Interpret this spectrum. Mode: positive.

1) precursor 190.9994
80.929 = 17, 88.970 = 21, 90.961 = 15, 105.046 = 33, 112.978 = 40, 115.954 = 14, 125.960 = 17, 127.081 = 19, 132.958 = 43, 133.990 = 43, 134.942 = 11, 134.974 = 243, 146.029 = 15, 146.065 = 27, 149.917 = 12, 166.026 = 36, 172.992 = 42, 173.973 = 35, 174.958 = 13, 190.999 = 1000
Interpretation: Likely inorganic or metal-containing ion. Retention time: 16 s.

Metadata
Organism or sample type: Homo sapiens
Acquired on: maXis 4G
Study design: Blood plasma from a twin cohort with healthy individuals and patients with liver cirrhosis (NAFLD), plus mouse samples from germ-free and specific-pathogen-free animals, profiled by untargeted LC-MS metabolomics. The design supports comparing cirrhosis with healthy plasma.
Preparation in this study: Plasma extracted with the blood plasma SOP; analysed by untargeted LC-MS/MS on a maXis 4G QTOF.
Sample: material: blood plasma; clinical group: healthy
Data set: Nobel twin study blood plasma
Keywords: blood, serum, twins, NAFLD, Cirrhosis
Repository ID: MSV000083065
